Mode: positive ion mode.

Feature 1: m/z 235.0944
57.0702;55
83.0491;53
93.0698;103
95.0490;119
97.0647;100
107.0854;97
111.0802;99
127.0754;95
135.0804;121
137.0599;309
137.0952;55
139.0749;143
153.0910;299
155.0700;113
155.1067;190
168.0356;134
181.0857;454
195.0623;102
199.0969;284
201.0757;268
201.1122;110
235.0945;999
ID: Best ion formula, uncertain: C11H16NaO4+. This ion alone may not settle the call. Estimated probability 0.84. tR 1.2 min.
Peak formulas, by exact mass: 57.0702 C4H9+; 83.0491 C5H7O+; 93.0698 C7H9+; 95.0490 C6H7O+; 97.0647 C6H9O+; 107.0854 C8H11+; 111.0802 C7H11O+; 127.0754 C7H11O2+; 137.0599 C8H9O2+; 137.0952 C9H13O+; 139.0749 C8H11O2+; 153.0910 C9H13O2+; 155.0700 C8H11O3+; 155.1067 C9H15O2+; 181.0857 C10H13O3+; 195.0623 C8H12NaO4+; 199.0969 C10H15O4+; 235.0945 C11H16NaO4+ (precursor)

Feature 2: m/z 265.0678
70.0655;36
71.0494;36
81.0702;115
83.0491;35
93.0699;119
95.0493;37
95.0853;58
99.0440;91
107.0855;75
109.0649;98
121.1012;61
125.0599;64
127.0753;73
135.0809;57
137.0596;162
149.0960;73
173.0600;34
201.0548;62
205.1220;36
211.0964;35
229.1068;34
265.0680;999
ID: Fragments with one fitting formula: 107.0855 C8H11+, 95.0853 C7H11+, 93.0699 C7H9+, 81.0702 C6H9+. tR 1.1 min.

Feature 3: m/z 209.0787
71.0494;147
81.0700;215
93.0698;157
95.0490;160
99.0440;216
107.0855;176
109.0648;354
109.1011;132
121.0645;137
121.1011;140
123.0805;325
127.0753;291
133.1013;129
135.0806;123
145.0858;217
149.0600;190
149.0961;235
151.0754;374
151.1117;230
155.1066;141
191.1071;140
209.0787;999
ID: Best ion formula, uncertain: C9H14NaO4+. This ion alone may not settle the call. Estimated probability 0.68. tR 1.1 min.
Peak formulas, by exact mass: 71.0494 C4H7O+; 81.0700 C6H9+; 93.0698 C7H9+; 95.0490 C6H7O+; 99.0440 C5H7O2+; 107.0855 C8H11+; 109.0648 C7H9O+; 121.0645 C8H9O+; 127.0753 C7H11O2+; 145.0858 C7H13O3+; 149.0600 C9H9O2+; 151.0754 C9H11O2+; 209.0787 C9H14NaO4+ (precursor)

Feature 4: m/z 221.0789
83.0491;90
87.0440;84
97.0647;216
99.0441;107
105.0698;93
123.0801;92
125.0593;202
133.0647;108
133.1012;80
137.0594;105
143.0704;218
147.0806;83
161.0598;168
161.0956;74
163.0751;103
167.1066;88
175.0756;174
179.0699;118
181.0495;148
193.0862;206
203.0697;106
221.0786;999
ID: Best ion formula, uncertain: C10H14NaO4+. Estimated probability 0.61. tR 1.1 min.
Peak formulas, by exact mass: 83.0491 C5H7O+; 87.0440 C4H7O2+; 97.0647 C6H9O+; 99.0441 C5H7O2+; 105.0698 C8H9+; 125.0593 C7H9O2+; 133.0647 C9H9O+; 137.0594 C8H9O2+; 143.0704 C7H11O3+; 147.0806 C10H11O+; 161.0598 C10H9O2+; 163.0751 C10H11O2+; 179.0699 C10H11O3+; 221.0786 C10H14NaO4+ (precursor)
Ranked candidates for C10H14O4 [M+Na]+: 3,4-diacetylhexane-2,5-dione, CC(=O)C(C(C)=O)C(C(C)=O)C(C)=O (10%); not listed (90%)

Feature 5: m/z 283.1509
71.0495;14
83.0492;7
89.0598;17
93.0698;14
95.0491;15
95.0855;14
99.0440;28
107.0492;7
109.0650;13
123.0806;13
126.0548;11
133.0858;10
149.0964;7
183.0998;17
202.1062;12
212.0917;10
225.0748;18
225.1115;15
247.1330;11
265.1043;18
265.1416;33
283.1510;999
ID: Best ion formula, uncertain: C13H24NaO5+. Estimated probability 0.76. tR 1.2 min.
Peak formulas, by exact mass: 71.0495 C4H7O+; 83.0492 C5H7O+; 89.0598 C4H9O2+; 93.0698 C7H9+; 95.0491 C6H7O+; 95.0855 C7H11+; 99.0440 C5H7O2+; 107.0492 C7H7O+; 109.0650 C7H9O+; 149.0964 C10H13O+; 183.0998 C8H16NaO3+; 225.0748 C9H14NaO5+; 265.1416 C13H22NaO4+; 283.1510 C13H24NaO5+ (precursor)

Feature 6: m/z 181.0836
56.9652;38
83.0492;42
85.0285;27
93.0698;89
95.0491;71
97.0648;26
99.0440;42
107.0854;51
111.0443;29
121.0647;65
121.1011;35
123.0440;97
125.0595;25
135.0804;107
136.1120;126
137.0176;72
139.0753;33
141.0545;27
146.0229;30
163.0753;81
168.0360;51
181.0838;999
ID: Best ion formula, uncertain: C8H14NaO3+. This scan alone may not settle the call. tR 1.1 min.

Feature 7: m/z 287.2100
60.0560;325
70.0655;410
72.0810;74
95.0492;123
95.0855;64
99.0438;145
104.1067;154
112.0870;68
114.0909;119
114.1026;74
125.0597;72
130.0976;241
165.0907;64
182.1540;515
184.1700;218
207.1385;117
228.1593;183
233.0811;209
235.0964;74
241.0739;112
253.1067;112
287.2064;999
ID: Fragments with one fitting formula: 104.1067 C5H14NO+, 95.0855 C7H11+, 72.0810 C4H10N+, 70.0655 C4H8N+. Possible markers: 104.1067 (choline), 70.0655 (proline immonium). Candidate ion formulas, none certain: C18H27N2O+ 0.22. tR 1.0 min.

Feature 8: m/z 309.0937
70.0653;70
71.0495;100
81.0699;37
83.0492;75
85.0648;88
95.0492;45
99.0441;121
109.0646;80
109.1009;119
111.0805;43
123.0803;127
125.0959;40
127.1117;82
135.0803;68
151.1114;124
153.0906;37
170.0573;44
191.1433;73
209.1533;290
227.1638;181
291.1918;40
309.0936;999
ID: Fragments with one fitting formula: 109.1009 C8H13+, 81.0699 C6H9+, 71.0495 C4H7O+, 70.0653 C4H8N+. Possible markers: 70.0653 (proline immonium). tR 1.1 min.

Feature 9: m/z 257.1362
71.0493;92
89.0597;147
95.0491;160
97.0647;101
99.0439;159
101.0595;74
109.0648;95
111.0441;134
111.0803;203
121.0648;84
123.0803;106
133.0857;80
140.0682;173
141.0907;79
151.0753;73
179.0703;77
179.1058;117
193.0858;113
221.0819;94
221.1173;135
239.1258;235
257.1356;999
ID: Losses from the precursor: H2O to 239.1258. Fragments with one fitting formula: 89.0597 C4H9O2+. Possible markers: 89.0597 (polyethylene glycol unit). tR 1.1 min.

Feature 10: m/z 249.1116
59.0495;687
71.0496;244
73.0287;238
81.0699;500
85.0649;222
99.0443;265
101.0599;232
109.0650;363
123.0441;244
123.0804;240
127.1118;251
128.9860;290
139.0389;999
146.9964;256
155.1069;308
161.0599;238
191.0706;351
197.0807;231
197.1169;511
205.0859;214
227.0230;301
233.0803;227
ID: C14H17O4+; most likely C14H16O4 as [M+H]+. No structure assigned. Estimated probability 0.75. tR 1.1 min.
Peak formulas, by exact mass: 59.0495 C3H7O+; 71.0496 C4H7O+; 73.0287 C3H5O2+; 81.0699 C6H9+; 85.0649 C5H9O+; 99.0443 C5H7O2+; 101.0599 C5H9O2+; 109.0650 C7H9O+; 123.0441 C7H7O2+; 139.0389 C7H7O3+; 161.0599 C10H9O2+; 191.0706 C11H11O3+; 197.0807 C10H13O4+; 205.0859 C12H13O3+; 233.0803 C13H13O4+

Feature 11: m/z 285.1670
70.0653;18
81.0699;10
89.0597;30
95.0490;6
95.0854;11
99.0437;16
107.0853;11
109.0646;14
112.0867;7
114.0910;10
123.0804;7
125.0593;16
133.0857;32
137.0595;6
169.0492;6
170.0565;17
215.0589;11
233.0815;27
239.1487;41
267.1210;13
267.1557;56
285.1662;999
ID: Losses from the precursor: H2O to 267.1557. Fragments with one fitting formula: 107.0853 C8H11+, 95.0854 C7H11+, 89.0597 C4H9O2+, 81.0699 C6H9+, 70.0653 C4H8N+. Possible markers: 89.0597 (polyethylene glycol unit), 70.0653 (proline immonium). tR 1.1 min.

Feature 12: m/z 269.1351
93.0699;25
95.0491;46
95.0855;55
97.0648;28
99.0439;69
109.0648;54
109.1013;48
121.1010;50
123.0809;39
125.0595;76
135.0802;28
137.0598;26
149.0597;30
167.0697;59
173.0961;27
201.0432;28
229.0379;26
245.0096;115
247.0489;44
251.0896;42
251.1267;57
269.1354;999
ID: Fragments with one fitting formula: 109.1013 C8H13+, 95.0855 C7H11+, 93.0699 C7H9+. tR 1.1 min.

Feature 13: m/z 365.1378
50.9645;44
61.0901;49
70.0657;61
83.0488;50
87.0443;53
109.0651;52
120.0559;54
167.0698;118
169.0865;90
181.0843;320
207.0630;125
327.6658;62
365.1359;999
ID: Fragments with one fitting formula: 109.0651 C7H9O+, 87.0443 C4H7O2+, 70.0657 C4H8N+. Possible markers: 70.0657 (proline immonium). tR 1.0 min.

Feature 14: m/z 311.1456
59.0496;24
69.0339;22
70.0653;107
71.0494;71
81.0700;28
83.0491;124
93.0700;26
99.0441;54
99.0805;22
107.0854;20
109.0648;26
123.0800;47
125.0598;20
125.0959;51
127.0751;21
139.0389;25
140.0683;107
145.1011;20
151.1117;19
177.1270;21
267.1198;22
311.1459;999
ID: Fragments with one fitting formula: 145.1011 C11H13+, 107.0854 C8H11+, 93.0700 C7H9+, 81.0700 C6H9+, 70.0653 C4H8N+, 69.0339 C4H5O+, 59.0496 C3H7O+. Possible markers: 70.0653 (proline immonium). tR 1.1 min.

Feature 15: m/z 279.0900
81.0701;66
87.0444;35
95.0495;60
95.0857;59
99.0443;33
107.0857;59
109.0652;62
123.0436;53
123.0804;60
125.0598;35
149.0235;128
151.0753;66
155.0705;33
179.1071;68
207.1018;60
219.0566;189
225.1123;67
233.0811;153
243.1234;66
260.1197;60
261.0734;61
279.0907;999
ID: Fragments with one fitting formula: 109.0652 C7H9O+, 107.0857 C8H11+, 95.0857 C7H11+, 95.0495 C6H7O+, 87.0444 C4H7O2+, 81.0701 C6H9+. tR 1.0 min.

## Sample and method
Species: Homo sapiens
Instrument: Q Exactive
This injection: extract: ethanol-water (9:1); method: C18 reverse phase, positive ESI, Q Exactive; material: oral cavity swab; time: day 1
Keywords: SEED, untargeted metabolomics, fecal
